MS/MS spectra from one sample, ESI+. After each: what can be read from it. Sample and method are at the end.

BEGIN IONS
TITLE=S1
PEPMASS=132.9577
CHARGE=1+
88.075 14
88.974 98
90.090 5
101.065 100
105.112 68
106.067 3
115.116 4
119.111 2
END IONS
Likely inorganic or metal-containing ion. A better scan would help confirm this. RT 10.3 min.

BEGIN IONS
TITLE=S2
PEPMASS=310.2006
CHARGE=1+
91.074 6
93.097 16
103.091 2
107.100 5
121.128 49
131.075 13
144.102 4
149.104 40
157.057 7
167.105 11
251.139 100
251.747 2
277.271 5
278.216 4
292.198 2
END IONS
Best ion formula, uncertain: C15H29NNaO4+. This ion alone may not settle the call. Some main peaks are unassigned, so the spectrum may be mixed. RT 10.3 min.

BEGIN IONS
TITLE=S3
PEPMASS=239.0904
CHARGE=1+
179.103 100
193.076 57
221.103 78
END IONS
Best ion formula, uncertain: C12H15O5+. A better scan would help confirm this. Some main peaks are unassigned, so the spectrum may be mixed. RT 10.3 min.

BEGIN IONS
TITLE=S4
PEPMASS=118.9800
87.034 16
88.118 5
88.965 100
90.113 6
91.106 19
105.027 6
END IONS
Likely inorganic or metal-containing ion. A better scan would help confirm this. RT 10.3 min.

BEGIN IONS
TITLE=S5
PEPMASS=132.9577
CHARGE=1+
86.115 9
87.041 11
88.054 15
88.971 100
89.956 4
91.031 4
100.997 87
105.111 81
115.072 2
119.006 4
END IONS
Likely inorganic or metal-containing ion. A better scan would help confirm this. RT 10.3 min.

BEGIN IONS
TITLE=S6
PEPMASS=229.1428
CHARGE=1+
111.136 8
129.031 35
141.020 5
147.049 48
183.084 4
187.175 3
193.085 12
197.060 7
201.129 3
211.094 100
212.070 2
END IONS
Best ion formula, uncertain: C12H21O4+. A better scan would help confirm this. Some main peaks are unassigned, so the spectrum may be mixed. RT 10.3 min.

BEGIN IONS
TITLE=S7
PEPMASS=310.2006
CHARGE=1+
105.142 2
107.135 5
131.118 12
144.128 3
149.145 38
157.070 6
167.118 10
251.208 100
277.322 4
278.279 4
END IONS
Best ion formula, uncertain: C15H29NNaO4+. This ion alone may not settle the call. RT 10.3 min.

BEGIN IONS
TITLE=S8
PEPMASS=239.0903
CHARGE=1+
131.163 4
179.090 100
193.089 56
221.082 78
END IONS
Best ion formula, uncertain: C12H15O5+. RT 10.3 min.

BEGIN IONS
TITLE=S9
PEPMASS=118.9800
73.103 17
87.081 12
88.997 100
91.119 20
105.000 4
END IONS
Likely inorganic or metal-containing ion. A better scan would help confirm this. RT 10.3 min.

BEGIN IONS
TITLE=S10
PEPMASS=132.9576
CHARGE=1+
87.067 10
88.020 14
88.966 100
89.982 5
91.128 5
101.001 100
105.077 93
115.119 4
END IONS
Likely inorganic or metal-containing ion. A better scan would help confirm this. RT 10.3 min.

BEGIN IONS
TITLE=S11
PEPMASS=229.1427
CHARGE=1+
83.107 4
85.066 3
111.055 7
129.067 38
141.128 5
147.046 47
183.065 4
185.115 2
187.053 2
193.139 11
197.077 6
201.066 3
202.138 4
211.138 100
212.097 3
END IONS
Best ion formula, uncertain: C12H21O4+. A better scan would help confirm this. Some main peaks are unassigned, so the spectrum may be mixed. RT 10.3 min.

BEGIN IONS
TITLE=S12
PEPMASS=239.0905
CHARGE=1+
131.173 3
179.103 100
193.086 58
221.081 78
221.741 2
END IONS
C12H15O5+; most likely C12H14O5 as [M+H]+. No structure assigned. RT 10.4 min.
Ranked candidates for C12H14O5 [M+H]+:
- 11% 4-(2,4-dimethoxyphenyl)-4-oxobutanoic acid, COc1ccc(C(=O)CCC(=O)O)c(OC)c1
- 89% something else
Peak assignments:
- 221.081 C12H13O4+ (H2O lost)
- 193.086 C11H13O3+ (CH2O2 lost)

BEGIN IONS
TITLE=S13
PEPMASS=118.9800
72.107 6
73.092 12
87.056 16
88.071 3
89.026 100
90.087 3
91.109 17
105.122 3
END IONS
Likely inorganic or metal-containing ion. A better scan would help confirm this. RT 10.4 min.

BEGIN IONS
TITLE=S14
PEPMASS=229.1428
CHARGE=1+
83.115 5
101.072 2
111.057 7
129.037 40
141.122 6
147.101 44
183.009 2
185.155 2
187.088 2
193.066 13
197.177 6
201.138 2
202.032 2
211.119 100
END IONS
The ion is C12H21O4+. A better scan would help confirm this. Some main peaks are unassigned, so the spectrum may be mixed. RT 10.4 min.

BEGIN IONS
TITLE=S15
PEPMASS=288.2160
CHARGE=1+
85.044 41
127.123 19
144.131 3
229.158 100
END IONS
Best ion formula, uncertain: C15H30NO4+. A better scan would help confirm this. Some main peaks are unassigned, so the spectrum may be mixed. RT 10.4 min.

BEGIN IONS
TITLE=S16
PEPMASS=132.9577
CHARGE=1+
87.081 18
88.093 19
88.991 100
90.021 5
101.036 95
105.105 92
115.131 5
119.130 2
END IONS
Likely inorganic or metal-containing ion. A better scan would help confirm this. RT 10.4 min.

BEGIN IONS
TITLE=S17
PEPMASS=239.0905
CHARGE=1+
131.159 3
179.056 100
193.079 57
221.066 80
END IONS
Best ion formula, uncertain: C12H15O5+. A better scan would help confirm this. Some main peaks are unassigned, so the spectrum may be mixed. RT 10.4 min.

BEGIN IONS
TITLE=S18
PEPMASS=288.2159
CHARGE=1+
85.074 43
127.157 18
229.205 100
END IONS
The ion is C15H30NO4+. A better scan would help confirm this. RT 10.4 min.

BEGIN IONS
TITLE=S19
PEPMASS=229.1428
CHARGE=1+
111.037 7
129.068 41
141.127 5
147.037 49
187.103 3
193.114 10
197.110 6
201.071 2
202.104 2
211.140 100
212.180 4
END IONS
The ion is C12H21O4+. A better scan would help confirm this. Some main peaks are unassigned, so the spectrum may be mixed. RT 10.4 min.

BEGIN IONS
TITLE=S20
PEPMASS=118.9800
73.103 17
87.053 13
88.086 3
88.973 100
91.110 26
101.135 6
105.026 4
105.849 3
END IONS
Likely inorganic or metal-containing ion. A better scan would help confirm this. RT 10.4 min.

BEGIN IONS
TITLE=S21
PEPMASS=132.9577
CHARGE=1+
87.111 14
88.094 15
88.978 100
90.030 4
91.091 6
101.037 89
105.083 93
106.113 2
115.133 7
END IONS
Likely inorganic or metal-containing ion. A better scan would help confirm this. RT 10.4 min.

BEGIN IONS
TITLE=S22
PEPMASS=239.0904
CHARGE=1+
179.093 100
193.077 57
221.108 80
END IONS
Best ion formula, uncertain: C12H15O5+. A better scan would help confirm this. Some main peaks are unassigned, so the spectrum may be mixed. RT 10.4 min.

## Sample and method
Source: Homo sapiens
Instrument: LTQ Orbitrap Velos (Thermo Scientific)
Study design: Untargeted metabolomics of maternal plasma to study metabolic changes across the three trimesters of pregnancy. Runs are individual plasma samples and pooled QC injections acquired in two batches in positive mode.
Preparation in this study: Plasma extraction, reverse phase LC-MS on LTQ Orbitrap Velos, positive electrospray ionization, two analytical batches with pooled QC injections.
Run details: material: maternal plasma
Project: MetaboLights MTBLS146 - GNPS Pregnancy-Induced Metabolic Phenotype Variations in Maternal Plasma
